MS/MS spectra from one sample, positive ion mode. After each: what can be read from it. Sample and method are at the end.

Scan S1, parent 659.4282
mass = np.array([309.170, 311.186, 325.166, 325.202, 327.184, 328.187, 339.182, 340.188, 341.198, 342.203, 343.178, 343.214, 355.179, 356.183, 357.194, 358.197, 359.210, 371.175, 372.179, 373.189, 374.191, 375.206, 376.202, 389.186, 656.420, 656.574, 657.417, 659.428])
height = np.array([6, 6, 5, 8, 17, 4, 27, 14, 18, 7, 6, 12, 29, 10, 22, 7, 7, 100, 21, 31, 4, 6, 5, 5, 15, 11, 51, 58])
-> Tentative composition C40H60NaO6+. A better scan would help confirm this. Some main peaks are unassigned, so the spectrum may be mixed. Retention time: 497 s.

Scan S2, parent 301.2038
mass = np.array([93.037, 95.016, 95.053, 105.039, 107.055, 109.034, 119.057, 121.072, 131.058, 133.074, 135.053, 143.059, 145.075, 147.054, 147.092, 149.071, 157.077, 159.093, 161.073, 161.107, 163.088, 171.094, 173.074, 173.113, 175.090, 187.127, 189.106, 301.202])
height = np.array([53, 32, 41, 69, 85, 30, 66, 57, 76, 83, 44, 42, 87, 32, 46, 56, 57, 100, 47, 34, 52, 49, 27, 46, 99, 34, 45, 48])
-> No annotation. Retention time: 497 s.

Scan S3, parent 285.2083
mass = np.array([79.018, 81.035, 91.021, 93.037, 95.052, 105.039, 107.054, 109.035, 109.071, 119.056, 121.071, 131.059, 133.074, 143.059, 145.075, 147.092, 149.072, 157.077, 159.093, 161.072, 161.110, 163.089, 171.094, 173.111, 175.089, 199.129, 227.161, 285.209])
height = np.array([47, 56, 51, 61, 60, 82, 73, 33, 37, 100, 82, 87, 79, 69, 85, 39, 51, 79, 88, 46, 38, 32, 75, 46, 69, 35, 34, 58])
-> By mass alone: 79.018 C5H3O+. Retention time: 503 s.

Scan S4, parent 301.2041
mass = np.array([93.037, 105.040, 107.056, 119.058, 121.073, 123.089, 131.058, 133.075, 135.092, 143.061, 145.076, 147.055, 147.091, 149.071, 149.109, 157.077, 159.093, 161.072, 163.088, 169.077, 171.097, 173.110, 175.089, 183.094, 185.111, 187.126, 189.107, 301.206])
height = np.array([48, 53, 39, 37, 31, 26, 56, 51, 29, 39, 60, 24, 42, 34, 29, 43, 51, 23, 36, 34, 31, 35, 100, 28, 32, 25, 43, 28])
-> By mass alone: 135.092 C8H11N2+. Retention time: 504 s.

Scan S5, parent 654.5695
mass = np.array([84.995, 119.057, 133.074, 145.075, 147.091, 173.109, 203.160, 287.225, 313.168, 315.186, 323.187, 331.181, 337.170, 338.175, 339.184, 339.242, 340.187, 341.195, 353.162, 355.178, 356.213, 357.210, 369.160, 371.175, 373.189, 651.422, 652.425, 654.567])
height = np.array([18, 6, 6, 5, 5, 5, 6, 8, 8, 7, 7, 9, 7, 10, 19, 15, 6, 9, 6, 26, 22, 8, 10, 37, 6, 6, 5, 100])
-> Not annotated. Retention time: 504 s.

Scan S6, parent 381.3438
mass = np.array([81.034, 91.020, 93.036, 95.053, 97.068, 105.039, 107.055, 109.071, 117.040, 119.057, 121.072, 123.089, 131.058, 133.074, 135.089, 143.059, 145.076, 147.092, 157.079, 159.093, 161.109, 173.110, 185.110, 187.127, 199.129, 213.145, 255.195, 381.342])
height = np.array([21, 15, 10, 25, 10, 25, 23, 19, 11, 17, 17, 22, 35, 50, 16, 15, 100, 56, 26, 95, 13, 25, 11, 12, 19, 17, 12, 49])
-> Not annotated. Retention time: 505 s.

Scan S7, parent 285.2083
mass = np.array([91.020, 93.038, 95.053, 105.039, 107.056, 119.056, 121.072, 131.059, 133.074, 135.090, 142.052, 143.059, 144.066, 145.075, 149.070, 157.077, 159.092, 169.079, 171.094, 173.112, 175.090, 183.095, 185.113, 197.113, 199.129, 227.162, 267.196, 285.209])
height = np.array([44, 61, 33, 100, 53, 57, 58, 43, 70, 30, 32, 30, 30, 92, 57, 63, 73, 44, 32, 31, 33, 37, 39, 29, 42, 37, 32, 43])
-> No confident match or formula. Retention time: 505 s.

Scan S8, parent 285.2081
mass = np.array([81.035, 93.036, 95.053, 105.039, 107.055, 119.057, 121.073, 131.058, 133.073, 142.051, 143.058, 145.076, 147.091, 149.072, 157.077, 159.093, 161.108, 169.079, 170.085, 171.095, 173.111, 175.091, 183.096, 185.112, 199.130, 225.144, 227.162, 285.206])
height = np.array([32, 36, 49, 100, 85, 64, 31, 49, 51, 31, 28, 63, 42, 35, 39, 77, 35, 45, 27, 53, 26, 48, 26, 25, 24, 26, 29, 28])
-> Not annotated. Retention time: 507 s.

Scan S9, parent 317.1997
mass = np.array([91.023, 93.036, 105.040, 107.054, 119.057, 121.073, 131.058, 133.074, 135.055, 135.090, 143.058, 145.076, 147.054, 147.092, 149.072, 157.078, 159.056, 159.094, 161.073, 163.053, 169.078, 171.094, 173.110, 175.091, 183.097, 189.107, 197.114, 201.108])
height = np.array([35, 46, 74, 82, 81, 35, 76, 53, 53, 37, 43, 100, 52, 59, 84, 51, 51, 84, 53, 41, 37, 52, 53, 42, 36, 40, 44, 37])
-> No annotation. Retention time: 507 s.

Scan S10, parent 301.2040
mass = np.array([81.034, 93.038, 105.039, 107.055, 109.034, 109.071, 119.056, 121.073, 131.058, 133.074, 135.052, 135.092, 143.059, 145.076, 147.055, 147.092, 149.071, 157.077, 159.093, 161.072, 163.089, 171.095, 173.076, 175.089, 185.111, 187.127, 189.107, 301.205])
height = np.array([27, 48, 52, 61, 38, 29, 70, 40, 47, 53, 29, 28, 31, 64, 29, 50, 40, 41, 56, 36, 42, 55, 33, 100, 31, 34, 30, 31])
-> By mass alone: 135.092 C8H11N2+. Retention time: 507 s.

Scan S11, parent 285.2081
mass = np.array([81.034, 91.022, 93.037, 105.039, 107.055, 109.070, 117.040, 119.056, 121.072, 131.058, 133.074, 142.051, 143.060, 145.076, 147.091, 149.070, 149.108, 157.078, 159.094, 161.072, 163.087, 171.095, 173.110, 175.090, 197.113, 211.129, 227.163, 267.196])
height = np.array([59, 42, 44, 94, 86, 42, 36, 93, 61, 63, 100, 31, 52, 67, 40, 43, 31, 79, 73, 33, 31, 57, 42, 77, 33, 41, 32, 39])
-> Neutral losses: H2O to 267.196. Retention time: 508 s.

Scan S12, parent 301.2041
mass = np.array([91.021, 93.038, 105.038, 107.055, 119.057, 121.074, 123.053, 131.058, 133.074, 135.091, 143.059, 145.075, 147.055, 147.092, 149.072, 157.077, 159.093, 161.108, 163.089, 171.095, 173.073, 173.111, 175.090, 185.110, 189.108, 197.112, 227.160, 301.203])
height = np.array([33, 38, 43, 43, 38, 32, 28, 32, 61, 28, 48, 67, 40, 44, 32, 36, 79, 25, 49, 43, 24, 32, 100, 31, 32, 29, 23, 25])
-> No confident match or formula. Retention time: 509 s.

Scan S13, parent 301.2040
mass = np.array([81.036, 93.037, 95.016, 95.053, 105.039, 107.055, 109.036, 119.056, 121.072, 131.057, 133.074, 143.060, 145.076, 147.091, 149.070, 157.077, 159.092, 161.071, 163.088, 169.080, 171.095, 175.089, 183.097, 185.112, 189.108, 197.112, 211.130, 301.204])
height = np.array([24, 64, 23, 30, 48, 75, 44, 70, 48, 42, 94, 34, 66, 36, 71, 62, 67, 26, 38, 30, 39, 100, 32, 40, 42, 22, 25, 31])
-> No annotation. Retention time: 510 s.

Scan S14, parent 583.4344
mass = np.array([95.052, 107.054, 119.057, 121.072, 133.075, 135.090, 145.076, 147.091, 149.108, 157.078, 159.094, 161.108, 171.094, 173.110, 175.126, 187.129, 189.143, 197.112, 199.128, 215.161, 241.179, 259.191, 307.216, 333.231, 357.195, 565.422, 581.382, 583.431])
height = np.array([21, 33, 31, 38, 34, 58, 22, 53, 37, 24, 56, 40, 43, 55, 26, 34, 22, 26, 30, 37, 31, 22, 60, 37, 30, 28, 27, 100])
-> Neutral losses: H2O to 565.422. By mass alone: 149.108 C9H13N2+. Retention time: 513 s.

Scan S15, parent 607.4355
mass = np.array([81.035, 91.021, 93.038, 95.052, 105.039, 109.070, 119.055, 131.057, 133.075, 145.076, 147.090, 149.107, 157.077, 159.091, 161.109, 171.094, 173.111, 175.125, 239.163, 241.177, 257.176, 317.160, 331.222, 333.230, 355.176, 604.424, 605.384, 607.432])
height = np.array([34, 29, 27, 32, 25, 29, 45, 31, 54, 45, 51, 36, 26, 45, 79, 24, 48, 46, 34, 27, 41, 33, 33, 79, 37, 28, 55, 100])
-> By mass alone: 149.107 C9H13N2+. Retention time: 514 s.

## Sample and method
Organism: Sarcophyton trocheliophorum
MS platform: maXis
Material: soft coral crude extract
Setting: West Channel
Latitude and longitude as deposited: 7.54 N, 134.47 E
Method: C18 reverse phase, ESI positive, maXis
Extract: dichloromethane-methanol (1:1)
Project: Sarcophyton coral samples from Palau
